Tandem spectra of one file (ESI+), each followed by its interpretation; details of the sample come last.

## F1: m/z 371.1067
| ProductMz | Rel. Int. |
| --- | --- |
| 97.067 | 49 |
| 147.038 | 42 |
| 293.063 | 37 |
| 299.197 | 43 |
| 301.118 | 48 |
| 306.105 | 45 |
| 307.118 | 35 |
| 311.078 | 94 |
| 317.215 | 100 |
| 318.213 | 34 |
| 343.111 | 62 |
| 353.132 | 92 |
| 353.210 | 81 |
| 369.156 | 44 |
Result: Losses from the precursor: CO to 343.111. No formula scored well. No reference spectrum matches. Eluted at 15.5 min.

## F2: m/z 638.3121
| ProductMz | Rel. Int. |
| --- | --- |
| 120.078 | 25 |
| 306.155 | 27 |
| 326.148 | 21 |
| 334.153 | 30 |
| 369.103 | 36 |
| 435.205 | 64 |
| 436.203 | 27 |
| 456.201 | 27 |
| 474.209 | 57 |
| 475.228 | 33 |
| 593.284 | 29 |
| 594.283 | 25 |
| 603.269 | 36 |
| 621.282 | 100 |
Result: Losses from the precursor: NH3 to 621.282, H2O + NH3 to 603.269, CH3NO to 593.284. Candidate ion formulas, none certain: C32H49NO10P+ (score 0.28, explains 96%); C31H48N3O9S+ (score 0.16, explains 96%); C32H48NO12+ (score 0.15, explains 96%). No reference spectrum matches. Eluted at 15.5 min.

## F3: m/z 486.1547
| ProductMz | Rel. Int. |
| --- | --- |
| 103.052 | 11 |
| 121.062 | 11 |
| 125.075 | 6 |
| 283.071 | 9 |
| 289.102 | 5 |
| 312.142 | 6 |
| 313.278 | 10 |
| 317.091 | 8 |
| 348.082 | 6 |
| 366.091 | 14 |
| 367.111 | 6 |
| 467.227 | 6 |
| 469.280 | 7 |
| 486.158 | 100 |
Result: Losses from the precursor: C8H13NO5 to 283.071. No formula scored well. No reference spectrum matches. Eluted at 15.5 min.

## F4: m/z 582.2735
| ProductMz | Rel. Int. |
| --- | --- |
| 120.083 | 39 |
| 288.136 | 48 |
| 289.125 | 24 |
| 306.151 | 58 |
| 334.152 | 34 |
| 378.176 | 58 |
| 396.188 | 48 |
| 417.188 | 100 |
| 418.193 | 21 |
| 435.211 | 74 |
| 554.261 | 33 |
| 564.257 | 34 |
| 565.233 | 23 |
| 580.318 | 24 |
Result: Ion formula probably C33H36N5O5+. A better scan would help confirm this. Eluted at 15.6 min.
Annotated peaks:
- m/z 289.125 C14H17N4O3+
- m/z 306.151 C14H20N5O3+
- m/z 396.188 C22H26N3O4+
- m/z 417.188 C24H25N4O3+
- m/z 564.257 C33H34N5O4+

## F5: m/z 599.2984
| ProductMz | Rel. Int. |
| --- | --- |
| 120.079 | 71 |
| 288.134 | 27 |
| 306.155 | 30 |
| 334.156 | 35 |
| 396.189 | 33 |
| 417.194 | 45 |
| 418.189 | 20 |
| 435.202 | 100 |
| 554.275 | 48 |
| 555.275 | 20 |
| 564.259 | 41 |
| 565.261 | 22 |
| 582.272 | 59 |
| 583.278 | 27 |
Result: Ion formula probably C33H39N6O5+. Eluted at 15.6 min.
Annotated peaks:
- m/z 120.079 C8H10N+
- m/z 554.275 C32H36N5O4+
- m/z 564.259 C33H34N5O4+
- m/z 582.272 C33H36N5O5+

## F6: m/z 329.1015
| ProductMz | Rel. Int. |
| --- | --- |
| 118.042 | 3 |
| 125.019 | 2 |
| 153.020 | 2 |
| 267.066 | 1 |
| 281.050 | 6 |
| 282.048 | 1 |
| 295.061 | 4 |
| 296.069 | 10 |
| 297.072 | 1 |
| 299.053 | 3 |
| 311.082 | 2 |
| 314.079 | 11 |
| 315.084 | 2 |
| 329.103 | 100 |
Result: Likely formula C18H16O6 ([M+H]+, ion C18H17O6+). Eluted at 15.7 min.
Annotated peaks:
- m/z 267.066 C16H11O4+
- m/z 295.061 C17H11O5+
- m/z 299.053 C16H11O6+
- m/z 329.103 C18H17O6+ (precursor)
Structure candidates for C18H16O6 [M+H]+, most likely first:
- 3-hydroxy-2-(2,3,4-trimethoxyphenyl)chromen-4-one, COc1ccc(-c2oc3ccccc3c(=O)c2O)c(OC)c1OC: 13%
- Alnustin, COc1cc2oc(-c3ccccc3)c(OC)c(=O)c2c(O)c1OC: 6%
- 3-hydroxy-5,6-dimethoxy-2-(2-methoxyphenyl)chromen-4-one, COc1ccccc1-c1oc2ccc(OC)c(OC)c2c(=O)c1O: 5%
- 3,5,6,7-tetramethoxyphenanthrene-1,4-dione, COC1=CC(=O)c2ccc3cc(OC)c(OC)c(OC)c3c2C1=O: 4%
- not listed: 72%

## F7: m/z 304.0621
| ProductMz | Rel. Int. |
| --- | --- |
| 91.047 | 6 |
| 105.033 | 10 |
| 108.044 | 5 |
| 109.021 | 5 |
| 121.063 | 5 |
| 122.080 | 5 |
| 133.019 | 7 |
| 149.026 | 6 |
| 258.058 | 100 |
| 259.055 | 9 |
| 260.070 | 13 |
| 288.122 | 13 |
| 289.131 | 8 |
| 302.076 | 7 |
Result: Losses from the precursor: CO2 to 260.070. Small ions: 122.080 C4H12NO3+. No formula scored well. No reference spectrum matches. Eluted at 15.8 min.

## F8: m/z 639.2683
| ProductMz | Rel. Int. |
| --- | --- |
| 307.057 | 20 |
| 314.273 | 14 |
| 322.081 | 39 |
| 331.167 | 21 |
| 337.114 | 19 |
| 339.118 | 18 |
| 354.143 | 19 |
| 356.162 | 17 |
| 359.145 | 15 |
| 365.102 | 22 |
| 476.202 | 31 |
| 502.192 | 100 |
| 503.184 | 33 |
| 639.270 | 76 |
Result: Ion formula probably C37H39N2O8+. Eluted at 15.8 min.
Annotated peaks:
- m/z 356.162 C24H22NO2+
- m/z 365.102 C21H17O6+
- m/z 639.270 C37H39N2O8+ (precursor)

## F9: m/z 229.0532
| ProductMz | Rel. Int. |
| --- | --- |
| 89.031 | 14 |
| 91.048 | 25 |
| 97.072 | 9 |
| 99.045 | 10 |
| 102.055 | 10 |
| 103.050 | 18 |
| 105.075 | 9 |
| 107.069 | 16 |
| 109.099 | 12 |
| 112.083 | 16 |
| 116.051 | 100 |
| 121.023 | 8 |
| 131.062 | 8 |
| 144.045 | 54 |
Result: Small ions: 99.045 C5H7O2+. No formula scored well. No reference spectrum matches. Eluted at 15.9 min.

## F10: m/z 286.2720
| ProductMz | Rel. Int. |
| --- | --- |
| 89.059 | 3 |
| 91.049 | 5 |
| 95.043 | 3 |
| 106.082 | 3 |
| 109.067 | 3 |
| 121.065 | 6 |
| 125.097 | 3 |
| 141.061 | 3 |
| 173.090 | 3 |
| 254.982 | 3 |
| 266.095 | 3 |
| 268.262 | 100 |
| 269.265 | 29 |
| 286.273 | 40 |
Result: Ion formula probably C17H36NO2+. Eluted at 16.1 min.
Annotated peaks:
- m/z 268.262 C17H34NO+
- m/z 286.273 C17H36NO2+ (precursor)
Structure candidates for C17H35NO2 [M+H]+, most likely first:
- 3-dehydro-15-methylhexadecasphinganine, CC(C)CCCCCCCCCCCC(=O)C(N)CO: 13%
- not listed: 87%

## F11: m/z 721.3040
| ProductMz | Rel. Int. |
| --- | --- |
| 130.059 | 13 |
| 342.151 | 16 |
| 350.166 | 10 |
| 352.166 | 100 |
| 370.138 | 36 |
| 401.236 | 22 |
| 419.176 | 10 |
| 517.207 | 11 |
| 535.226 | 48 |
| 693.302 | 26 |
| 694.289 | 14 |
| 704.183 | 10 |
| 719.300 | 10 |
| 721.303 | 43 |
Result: Losses from the precursor: HCN to 694.289, CO to 693.302. No formula scored well. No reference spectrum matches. Eluted at 16.2 min.

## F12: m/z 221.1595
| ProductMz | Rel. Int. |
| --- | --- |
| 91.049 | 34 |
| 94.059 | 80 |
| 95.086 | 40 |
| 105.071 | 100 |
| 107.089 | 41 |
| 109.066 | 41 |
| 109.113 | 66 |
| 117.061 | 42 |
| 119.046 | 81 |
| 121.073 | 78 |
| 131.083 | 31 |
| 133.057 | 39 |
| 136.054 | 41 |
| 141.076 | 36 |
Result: No formula scored well. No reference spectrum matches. Eluted at 16.4 min.

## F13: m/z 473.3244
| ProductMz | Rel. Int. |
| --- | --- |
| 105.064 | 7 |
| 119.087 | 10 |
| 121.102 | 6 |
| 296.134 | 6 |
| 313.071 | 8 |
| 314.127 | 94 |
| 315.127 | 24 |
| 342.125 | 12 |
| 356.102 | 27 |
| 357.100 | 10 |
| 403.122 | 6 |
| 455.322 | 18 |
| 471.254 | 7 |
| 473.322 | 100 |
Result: Small ions: 121.102 C9H13+, 105.064 C3H9N2O2+. No formula scored well. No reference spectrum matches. Eluted at 16.5 min.

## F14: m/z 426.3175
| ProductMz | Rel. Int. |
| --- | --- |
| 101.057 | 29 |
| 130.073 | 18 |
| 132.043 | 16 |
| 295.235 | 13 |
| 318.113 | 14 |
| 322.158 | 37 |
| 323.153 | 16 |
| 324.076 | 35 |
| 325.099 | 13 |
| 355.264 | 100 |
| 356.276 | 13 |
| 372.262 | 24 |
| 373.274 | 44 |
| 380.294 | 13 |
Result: Ion formula probably C24H44NO5+. A better scan would help confirm this. Eluted at 16.5 min.

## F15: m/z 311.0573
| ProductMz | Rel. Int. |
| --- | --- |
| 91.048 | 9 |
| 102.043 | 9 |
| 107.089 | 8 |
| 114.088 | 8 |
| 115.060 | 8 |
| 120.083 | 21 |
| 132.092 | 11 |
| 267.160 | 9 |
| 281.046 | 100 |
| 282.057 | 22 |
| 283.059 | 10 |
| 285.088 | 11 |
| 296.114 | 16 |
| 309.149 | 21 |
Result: Losses from the precursor: CH2O to 281.046. Candidate ion formulas, none certain: C17H12ClN2O2+ (score 0.48, explains 50%). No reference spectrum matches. Eluted at 16.5 min.

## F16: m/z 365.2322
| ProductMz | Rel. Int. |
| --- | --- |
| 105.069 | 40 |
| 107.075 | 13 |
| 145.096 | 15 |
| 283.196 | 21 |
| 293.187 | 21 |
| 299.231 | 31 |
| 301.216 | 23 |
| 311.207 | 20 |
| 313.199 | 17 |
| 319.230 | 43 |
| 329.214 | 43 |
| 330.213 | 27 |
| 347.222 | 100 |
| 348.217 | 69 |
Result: The ion is C21H33O5+. Eluted at 16.5 min.

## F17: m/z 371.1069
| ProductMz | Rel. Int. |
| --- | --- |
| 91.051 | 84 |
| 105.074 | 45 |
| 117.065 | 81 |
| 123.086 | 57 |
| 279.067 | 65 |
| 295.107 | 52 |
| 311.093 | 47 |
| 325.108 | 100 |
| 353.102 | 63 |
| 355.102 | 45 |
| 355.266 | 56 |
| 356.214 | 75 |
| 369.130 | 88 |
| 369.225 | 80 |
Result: No formula scored well. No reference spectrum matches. Eluted at 16.6 min.

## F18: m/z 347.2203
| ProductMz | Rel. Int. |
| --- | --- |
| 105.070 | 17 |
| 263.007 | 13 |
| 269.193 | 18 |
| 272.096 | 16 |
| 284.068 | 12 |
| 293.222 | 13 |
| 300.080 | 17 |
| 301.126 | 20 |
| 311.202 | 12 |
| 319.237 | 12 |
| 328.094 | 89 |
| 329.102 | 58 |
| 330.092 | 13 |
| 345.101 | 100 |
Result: Ion formula probably C21H31O4+. This ion alone may not settle the call. Much of the strong signal is not assigned to this ion. Eluted at 16.6 min.

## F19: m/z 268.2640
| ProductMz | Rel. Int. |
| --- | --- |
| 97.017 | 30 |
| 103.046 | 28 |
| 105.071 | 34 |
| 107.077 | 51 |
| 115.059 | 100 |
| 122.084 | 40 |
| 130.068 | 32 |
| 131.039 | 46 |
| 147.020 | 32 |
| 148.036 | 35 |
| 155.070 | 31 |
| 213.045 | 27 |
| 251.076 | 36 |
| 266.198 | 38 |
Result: The ion is C17H34NO+. This ion alone may not settle the call. Much of the strong signal is not assigned to this ion. Eluted at 16.7 min.

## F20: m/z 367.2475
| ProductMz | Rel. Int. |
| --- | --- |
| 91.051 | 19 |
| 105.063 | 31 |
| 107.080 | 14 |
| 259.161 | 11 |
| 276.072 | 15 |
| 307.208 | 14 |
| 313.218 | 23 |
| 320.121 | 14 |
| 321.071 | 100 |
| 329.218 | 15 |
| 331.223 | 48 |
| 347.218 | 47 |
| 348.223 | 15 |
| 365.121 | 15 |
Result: Ion formula probably C21H35O5+. Much of the strong signal is not assigned to this ion. Eluted at 16.7 min.

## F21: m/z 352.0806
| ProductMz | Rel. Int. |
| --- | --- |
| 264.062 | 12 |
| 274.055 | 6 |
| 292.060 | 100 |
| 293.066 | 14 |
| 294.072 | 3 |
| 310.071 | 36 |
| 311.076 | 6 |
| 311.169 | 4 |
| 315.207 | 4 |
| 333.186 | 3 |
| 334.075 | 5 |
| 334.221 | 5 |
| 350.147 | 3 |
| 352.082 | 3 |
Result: Ion formula probably C19H14NO6+. Eluted at 16.7 min.
Annotated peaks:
- m/z 264.062 C16H10NO3+
- m/z 292.060 C17H10NO4+
- m/z 310.071 C17H12NO5+
- m/z 352.082 C19H14NO6+ (precursor)

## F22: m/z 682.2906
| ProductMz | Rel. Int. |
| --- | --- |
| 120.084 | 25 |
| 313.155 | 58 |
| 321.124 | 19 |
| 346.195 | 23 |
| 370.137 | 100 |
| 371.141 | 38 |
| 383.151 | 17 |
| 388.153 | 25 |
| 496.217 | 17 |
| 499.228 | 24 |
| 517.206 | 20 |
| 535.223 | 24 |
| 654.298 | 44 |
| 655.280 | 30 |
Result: Losses from the precursor: HCN to 655.280, CO to 654.298. No formula scored well. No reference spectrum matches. Eluted at 16.7 min.

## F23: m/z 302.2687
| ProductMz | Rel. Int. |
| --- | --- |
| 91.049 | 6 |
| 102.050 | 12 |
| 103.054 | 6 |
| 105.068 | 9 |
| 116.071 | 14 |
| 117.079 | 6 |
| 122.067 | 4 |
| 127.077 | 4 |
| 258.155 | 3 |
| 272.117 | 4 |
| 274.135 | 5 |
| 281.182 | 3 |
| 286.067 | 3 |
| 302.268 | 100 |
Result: Small ions: 116.071 C5H10NO2+. No formula scored well. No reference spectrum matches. Eluted at 16.7 min.

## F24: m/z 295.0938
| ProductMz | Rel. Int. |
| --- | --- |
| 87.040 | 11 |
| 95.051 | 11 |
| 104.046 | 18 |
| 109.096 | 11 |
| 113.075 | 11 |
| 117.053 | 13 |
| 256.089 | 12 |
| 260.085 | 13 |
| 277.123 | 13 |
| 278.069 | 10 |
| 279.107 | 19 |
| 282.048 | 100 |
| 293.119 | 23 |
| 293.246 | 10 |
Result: Small ions: 117.053 C5H9O3+, 95.051 C6H7O+. No formula scored well. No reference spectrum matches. Eluted at 16.8 min.

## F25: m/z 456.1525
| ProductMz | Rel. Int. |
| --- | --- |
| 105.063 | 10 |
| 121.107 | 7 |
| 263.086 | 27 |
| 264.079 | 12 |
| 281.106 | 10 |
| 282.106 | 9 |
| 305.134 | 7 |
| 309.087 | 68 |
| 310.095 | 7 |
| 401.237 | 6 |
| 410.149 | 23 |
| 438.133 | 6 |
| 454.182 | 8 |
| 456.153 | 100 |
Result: Losses from the precursor: C6H10O4 to 310.095. No formula scored well. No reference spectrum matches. Eluted at 16.8 min.

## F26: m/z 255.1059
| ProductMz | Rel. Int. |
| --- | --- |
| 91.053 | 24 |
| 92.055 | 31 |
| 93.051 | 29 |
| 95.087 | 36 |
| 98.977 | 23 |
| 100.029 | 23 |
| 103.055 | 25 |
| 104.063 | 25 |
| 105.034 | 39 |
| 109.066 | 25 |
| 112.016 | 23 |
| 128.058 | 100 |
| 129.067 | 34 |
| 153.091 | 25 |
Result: The ion at 128.058 would be the monomer if this is a proton-bound dimer. Losses from the precursor: C6H10O5 to 93.051. Small ions: 95.087 C7H11+. No formula scored well. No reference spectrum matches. Eluted at 16.8 min.

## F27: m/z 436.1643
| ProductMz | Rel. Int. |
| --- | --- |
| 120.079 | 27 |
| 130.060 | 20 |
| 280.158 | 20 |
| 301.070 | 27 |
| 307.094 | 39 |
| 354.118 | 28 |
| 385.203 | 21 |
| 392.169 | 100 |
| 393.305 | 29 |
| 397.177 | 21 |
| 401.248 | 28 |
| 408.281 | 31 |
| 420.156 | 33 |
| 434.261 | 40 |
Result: Losses from the precursor: CO2 to 392.169. No formula scored well. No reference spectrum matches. Eluted at 17.0 min.

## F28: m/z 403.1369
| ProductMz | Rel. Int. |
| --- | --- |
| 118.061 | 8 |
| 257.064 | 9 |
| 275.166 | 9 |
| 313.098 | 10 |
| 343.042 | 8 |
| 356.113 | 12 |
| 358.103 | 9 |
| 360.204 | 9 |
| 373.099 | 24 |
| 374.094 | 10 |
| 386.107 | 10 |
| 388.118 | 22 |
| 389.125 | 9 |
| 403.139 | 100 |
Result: Losses from the precursor: NH3 to 386.107. No formula scored well. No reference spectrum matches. Eluted at 17.0 min.

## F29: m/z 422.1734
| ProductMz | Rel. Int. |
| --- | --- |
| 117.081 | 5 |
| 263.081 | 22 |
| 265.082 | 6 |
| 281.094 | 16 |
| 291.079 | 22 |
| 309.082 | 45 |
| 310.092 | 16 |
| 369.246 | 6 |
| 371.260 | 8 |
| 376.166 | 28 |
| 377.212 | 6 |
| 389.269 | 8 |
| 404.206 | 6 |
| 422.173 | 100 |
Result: Losses from the precursor: CH2O2 to 376.166. Candidate ion formulas, none certain: C23H24N3O5+ (score 0.28, explains 58%). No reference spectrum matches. Eluted at 17.1 min.

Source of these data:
Organism or sample type: Bacteria (unidentified marine isolate)
Acquired on: micrOTOF-Q II
This injection: method: C18 reverse phase, ESI positive, micrOTOF-Q II; medium: A1 liquid medium; extract: ethyl acetate; material: bacterial culture extract; insecticidal activity class: C
Study: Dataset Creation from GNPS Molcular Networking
